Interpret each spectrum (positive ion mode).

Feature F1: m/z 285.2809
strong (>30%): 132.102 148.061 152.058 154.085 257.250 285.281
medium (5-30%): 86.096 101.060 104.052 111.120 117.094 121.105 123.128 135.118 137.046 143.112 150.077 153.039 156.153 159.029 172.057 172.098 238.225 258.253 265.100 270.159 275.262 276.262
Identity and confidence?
Losses from the precursor: C2H4 to 257.250. tR 0.5 min.

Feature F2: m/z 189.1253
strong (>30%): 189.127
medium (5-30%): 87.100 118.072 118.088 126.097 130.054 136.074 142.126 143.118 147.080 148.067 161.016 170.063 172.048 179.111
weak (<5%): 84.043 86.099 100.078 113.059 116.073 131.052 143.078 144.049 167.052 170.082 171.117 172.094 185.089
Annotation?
Losses from the precursor: C3H6 to 147.080. Fragments with one fitting formula: 118.088 C5H12NO2+. tR 0.5 min.

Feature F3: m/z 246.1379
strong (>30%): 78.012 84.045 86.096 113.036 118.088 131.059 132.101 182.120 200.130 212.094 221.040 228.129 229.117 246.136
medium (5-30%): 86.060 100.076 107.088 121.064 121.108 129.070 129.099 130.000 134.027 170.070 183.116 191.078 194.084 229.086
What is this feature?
Losses from the precursor: CH2O2 + H2O to 182.120. Fragments with one fitting formula: 86.096 C5H12N+, 86.060 C4H8NO+, 84.045 C4H6NO+. Commonly read as 86.096 (leucine or isoleucine immonium), 84.045 (glutamate or glutamine fragment), though other structures fit. tR 0.5 min.

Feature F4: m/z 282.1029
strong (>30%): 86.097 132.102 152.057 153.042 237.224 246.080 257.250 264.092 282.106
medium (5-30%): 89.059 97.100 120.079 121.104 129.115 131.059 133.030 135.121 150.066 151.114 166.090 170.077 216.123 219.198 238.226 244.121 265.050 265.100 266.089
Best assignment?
Losses from the precursor: H2O to 264.092. Fragments with one fitting formula: 151.114 C10H15O+, 86.097 C5H12N+. Commonly read as 86.097 (leucine or isoleucine immonium), though other structures fit. tR 0.6 min.

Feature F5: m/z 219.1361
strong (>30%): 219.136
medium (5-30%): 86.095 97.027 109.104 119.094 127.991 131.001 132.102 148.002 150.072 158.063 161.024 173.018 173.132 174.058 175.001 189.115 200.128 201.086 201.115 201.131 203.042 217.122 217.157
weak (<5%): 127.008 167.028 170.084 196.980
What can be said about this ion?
The ion is C9H19N2O4+. A better scan would help confirm this. tR 0.6 min.

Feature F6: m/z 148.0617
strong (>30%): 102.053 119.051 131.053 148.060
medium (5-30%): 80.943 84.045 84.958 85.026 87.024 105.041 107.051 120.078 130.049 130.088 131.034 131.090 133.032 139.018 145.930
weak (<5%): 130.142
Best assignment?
Ion C5H10NO4+, likely [M+H]+ of C5H9NO4; structure open. tR 0.6 min.

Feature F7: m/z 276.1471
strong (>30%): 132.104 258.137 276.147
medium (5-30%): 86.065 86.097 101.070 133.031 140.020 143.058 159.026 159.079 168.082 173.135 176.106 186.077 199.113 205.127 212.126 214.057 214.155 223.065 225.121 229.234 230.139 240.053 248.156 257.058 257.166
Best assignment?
Best ion formula, uncertain: C12H22NO6+. A better scan would help confirm this. tR 0.6 min.

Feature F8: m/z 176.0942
strong (>30%): 130.052 [C5H8NO3+ (loss of C2H6O)] 130.087 [C6H12NO2+ (loss of CH2O2)] 176.094 [C7H14NO4+ precursor]
medium (5-30%): 84.044 [C4H6NO+ (loss of C3H8O3)] 85.029 [C4H5O2+ (loss of C3H9NO2)] 118.086 [C5H12NO2+ (loss of C2H2O2)] 129.105 131.033 159.077
weak (<5%): 114.055 [C5H8NO2+ (loss of C2H6O2)] 116.071 [C5H10NO2+ (loss of C2H4O2)] 116.092 116.975 118.032 130.023 131.002 131.089 140.080 152.098 157.090 158.080 160.048 160.077 164.033 166.109 167.030
Best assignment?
Tentatively Poly(gamma-ethyl L-glutamate), CCOC(=O)CCC(N)C(=O)O (C7H13NO4, [M+H]+). Likely class: Carboxylic acids and derivatives. Confidence 0.57. tR 0.6 min.
Ranked candidates for C7H13NO4 [M+H]+: Poly(gamma-ethyl L-glutamate), CCOC(=O)CCC(N)C(=O)O: 57%; 2-(ethylamino)pentanedioic acid, CCNC(CCC(=O)O)C(=O)O: 4%; 4-amino-5-ethoxy-5-oxopentanoic acid, CCOC(=O)C(N)CCC(=O)O: 3%; not listed: 36%

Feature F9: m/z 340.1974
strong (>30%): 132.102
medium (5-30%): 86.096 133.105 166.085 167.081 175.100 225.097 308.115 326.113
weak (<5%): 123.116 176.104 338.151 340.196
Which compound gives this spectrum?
Fragments with one fitting formula: 86.096 C5H12N+. Commonly read as 86.096 (leucine or isoleucine immonium), though other structures fit. Ranked ion formulas (unconfirmed): C14H30NO8+, score 0.39. tR 0.6 min.

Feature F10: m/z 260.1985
strong (>30%): 86.096 [C5H12N+ (loss of C7H14N2O3)] 132.103 [C6H14NO2+ (loss of C6H12N2O)]
medium (5-30%): 84.045 [C4H6NO+ (loss of C8H20N2O2)] 84.080 [C5H10N+ (loss of C7H16N2O3)] 118.086 [C5H12NO2+ (loss of C7H14N2O)] 126.056 [C6H8NO2+ (loss of C6H18N2O)] 127.053 128.029 129.102 [C6H13N2O+ (loss of C6H13NO2)] 130.073 136.066 145.061 [C5H9N2O3+ (loss of C7H17N)] 147.081 147.118 [C11H15+ (loss of CH11N3O3)] 164.988 174.990 189.167 197.130 [C10H17N2O2+ (loss of C2H9NO)] 198.134 224.112 225.158 236.014 243.140 245.175 250.146 260.198 [C12H26N3O3+ precursor]
weak (<5%): 109.100 133.100 [C10H13+ (loss of C2H13N3O3)]
Annotation?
[M+H]+ of C12H25N3O3; a weak lead is Lysyl-Isoleucine, CCC(C)C(NC(=O)C(N)CCCCN)C(=O)O or something close to it. Likely class: Carboxylic acids and derivatives. A better scan would help confirm this. Confidence 0.54. tR 0.7 min.

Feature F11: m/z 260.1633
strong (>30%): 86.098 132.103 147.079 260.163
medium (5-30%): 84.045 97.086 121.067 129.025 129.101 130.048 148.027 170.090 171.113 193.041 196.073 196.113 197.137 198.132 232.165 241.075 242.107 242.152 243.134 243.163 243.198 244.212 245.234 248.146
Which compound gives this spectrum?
Best ion formula, uncertain: C11H22N3O4+. A better scan would help confirm this. tR 0.7 min.

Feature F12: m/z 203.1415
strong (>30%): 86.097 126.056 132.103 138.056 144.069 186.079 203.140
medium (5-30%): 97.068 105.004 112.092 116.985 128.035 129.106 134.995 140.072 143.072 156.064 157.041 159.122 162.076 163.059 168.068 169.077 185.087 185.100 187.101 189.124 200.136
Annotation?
The ion is C9H19N2O3+. A better scan would help confirm this. tR 0.7 min.

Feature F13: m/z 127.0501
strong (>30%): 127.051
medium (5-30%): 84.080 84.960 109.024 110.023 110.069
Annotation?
Best ion formula, uncertain: C5H7N2O2+. A better scan would help confirm this. tR 0.7 min.

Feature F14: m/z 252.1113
strong (>30%): 136.061 [C5H6N5+ (loss of C5H8O3)] 137.047 [C5H5N4O+ (loss of C5H9NO2)]
medium (5-30%): 102.055 [C4H8NO2+ (loss of C6H6N4O)] 112.026 112.042 118.064 123.117 126.056 [C6H8NO2+ (loss of C4H6N4O)] 133.103 135.172 136.035 138.061 169.966 171.105 183.010 186.020 186.076 197.106 [C8H13N4O2+ (loss of C2HNO)] 202.131 204.093 204.130 208.110 209.986 219.117 223.002 231.086 233.111 252.111 [C10H14N5O3+ precursor]
Best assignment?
Ion C10H14N5O3+, likely [M+H]+ of C10H13N5O3; structure open. A better scan would help confirm this. Confidence 0.81. tR 0.8 min.
Ranked candidates for C10H13N5O3 [M+H]+: cordycepin, Nc1ncnc2c1ncn2C1OC(CO)CC1O: 9%; Deoxyadenosine, Nc1ncnc2c1ncn2C1CC(O)C(CO)O1: 3%; 5'-deoxyadenosine, CC1OC(n2cnc3c(N)ncnc32)C(O)C1O: 3%; Oxetanocin A, Nc1ncnc2c1ncn2C1OC(CO)C1CO: 3%; not listed: 82%

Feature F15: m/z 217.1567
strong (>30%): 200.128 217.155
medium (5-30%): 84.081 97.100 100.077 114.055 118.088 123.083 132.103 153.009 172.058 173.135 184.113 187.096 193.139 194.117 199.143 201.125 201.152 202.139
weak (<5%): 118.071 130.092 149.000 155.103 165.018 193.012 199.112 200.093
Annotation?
The ion is C10H21N2O3+. A better scan would help confirm this. tR 0.8 min.

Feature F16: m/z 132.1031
strong (>30%): 86.096 [C5H12N+ (loss of CH2O2)] 132.103 [C6H14NO2+ precursor]
medium (5-30%): 87.100 103.054
weak (<5%): 85.066 [C5H9O+ (loss of CH5NO)] 86.048 87.034 90.055 [C3H8NO2+ (loss of C3H6)] 113.060 114.096 116.072 [C5H10NO2+ (loss of CH4)]
Identity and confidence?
[M+H]+ of C6H13NO2; a weak lead is Leucine, CC(C)CC(N)C(=O)O or something close to it. Likely class: Carboxylic acids and derivatives. Confidence 0.58. tR 0.8 min.
Ranked candidates for C6H13NO2 [M+H]+: Leucine, CC(C)CC(N)C(=O)O: 58%; Isoleucine, CCC(C)C(N)C(=O)O: 5%; not listed: 37%

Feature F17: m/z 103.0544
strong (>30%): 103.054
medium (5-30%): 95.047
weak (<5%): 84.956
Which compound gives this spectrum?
The ion is C8H7+. A better scan would help confirm this. tR 0.9 min.

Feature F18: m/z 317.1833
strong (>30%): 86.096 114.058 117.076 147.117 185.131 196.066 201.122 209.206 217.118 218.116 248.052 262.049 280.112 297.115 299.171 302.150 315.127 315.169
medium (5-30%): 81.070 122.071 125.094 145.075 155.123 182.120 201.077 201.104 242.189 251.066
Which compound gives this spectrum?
Fragments with one fitting formula: 86.096 C5H12N+. Commonly read as 86.096 (leucine or isoleucine immonium), though other structures fit. Ranked ion formulas (unconfirmed): C13H25N4O5+, score 0.11. tR 0.9 min.

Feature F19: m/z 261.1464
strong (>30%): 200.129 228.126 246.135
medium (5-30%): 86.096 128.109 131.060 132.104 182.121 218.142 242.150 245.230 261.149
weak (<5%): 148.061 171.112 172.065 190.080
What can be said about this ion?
Ion C11H21N2O5+, likely [M+H]+ of C11H20N2O5; structure open. tR 0.9 min.

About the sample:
Organism: Mus musculus
Instrument: maXis
Study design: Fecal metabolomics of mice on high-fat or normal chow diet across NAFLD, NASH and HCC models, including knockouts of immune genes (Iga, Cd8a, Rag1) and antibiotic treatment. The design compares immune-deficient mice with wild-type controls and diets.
Antibiotics: none
Method: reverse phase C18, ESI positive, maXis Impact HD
Health: NASH, HCC, CD8KO
Genotype: Cd8a knockout
Treatment: high-fat diet
Time: 11 months
Extract: ethanol-water (9:1)
Material: feces
Strain: C57Bl/6
Study: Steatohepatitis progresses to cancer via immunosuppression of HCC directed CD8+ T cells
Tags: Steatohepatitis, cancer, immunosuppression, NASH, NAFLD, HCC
